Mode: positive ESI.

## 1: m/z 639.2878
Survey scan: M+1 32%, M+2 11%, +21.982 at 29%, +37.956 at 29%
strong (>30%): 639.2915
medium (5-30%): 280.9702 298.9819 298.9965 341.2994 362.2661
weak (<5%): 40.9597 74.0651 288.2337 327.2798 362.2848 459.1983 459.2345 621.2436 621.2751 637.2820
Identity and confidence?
Ion formula C27H53KO12P+; adduct and structure open. Another ion of the same compound would help confirm this. tR 243 s.

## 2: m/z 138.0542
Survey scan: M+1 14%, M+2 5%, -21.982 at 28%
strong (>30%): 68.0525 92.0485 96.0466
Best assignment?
Ion formula probably C7H8NO2+. Some main peaks are unassigned, so the spectrum may be mixed. tR 243 s.

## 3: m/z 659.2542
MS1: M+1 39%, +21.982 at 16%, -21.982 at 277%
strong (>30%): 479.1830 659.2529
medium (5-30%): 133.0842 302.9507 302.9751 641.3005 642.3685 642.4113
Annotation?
Ion formula probably C27H50KNaO12P+. Another ion of the same compound would help confirm this. (p = 0.79). tR 243 s.

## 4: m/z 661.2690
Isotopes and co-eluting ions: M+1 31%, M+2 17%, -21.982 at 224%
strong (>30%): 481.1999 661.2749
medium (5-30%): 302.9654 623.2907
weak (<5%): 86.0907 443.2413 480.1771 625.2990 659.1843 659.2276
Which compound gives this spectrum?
Ion formula probably C27H52KNaO12P+. Another ion of the same compound would help confirm this. tR 242 s.

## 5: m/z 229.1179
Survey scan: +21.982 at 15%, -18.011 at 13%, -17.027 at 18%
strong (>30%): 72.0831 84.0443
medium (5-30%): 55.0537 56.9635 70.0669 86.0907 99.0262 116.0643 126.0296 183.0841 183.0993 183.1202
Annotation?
Ion formula probably C10H17N2O4+. The call may need more than this one scan. (p = 0.79). tR 243 s.
Chance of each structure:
- H-glu-val-oh, CC(C)C(NC(=O)C(N)CCC(=O)O)C(=O)O as [M+H-H2O]+ 5%
- 3-(3,6-dioxo-5-propan-2-ylpiperazin-2-yl)propanoic acid, CC(C)C1NC(=O)C(CCC(=O)O)NC1=O as [M+H]+ 4%
- Pyroglutamylvaline, CC(C)C(NC(=O)C1CCC(=O)N1)C(=O)O as [M+H]+ 3%
- something else 88%

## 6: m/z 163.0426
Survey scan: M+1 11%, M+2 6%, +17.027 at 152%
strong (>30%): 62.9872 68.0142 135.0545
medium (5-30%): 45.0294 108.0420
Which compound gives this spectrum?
Ion formula probably C6H11O3S+. Possibly formed in the source. Some main peaks are unassigned, so the spectrum may be mixed. tR 241 s.

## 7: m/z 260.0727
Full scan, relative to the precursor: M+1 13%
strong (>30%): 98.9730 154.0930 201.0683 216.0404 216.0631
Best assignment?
Ion formula probably C9H11N5NaO3+. Another ion of the same compound would help confirm this. tR 241 s.

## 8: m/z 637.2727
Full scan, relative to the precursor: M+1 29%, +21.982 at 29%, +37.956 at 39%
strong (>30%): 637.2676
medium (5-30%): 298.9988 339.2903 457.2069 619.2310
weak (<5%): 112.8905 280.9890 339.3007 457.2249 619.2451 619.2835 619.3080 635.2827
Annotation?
Ion formula C27H51KO12P+; adduct and structure open. Another ion of the same compound would help confirm this. tR 244 s.

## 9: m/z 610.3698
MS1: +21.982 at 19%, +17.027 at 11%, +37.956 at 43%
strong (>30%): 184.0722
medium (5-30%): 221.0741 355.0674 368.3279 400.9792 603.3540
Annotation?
Ion C29H57NO10P+, likely [M+H]+ of C29H56NO10P; structure open. Likely class: Glycerophospholipids. (p = 0.87). tR 241 s.

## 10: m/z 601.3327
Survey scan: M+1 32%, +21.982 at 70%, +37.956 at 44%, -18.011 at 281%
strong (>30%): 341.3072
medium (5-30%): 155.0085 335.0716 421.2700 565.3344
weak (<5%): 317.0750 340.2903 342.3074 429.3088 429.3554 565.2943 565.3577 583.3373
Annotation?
Tentatively the lipid LPI 18:0 (C27H53O12P, [M+H]+). (p = 0.55). tR 242 s.

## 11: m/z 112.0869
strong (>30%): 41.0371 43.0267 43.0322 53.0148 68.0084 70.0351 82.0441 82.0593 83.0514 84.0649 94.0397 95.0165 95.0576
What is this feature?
Ion formula probably C5H10N3+. This scan alone may not settle the call. Some main peaks are unassigned, so the spectrum may be mixed. The spectrum may be mixed. tR 244 s.

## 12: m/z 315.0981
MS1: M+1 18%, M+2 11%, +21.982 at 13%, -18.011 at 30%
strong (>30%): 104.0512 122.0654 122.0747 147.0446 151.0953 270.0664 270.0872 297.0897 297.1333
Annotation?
Ion formula probably C11H20N2NaO5S+. Another ion of the same compound would help confirm this. tR 240 s.

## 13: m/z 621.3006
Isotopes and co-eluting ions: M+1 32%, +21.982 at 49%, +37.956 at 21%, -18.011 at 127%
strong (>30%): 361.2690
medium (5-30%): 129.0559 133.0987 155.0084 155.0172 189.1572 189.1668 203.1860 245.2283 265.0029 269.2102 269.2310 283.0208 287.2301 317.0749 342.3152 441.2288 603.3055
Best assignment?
Ion formula C29H50O12P+; adduct and structure open. This scan alone may not settle the call. tR 241 s.

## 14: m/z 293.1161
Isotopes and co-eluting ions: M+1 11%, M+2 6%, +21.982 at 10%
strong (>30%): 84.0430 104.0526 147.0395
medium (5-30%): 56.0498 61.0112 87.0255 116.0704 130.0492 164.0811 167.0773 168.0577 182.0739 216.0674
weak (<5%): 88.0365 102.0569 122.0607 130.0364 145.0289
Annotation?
Ion C11H21N2O5S+, likely [M+H]+ of C11H20N2O5S; structure open. Likely class: Carboxylic acids and derivatives. (p = 0.82). tR 240 s.
Chance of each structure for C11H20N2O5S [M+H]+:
- COC(=O)C(CCSC)NC(=O)CCC(N)C(=O)O (in silico) 11%
- COC(=O)CCC(NC(=O)C(N)CCSC)C(=O)O (in silico) 3%
- something else 86%

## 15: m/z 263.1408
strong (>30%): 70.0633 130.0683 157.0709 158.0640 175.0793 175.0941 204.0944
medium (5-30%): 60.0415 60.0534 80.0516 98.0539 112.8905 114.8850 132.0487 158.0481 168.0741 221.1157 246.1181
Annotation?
Ion formula probably C11H21N2O5+. What was isolated is the M+2 isotope of that ion. tR 243 s.

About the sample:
Organism: Homo sapiens
Instrument: ABI Sciex 6600 TripleTOF
Genotype: wild type
Strain: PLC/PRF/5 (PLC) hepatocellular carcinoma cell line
Material: Cultured cells
Sample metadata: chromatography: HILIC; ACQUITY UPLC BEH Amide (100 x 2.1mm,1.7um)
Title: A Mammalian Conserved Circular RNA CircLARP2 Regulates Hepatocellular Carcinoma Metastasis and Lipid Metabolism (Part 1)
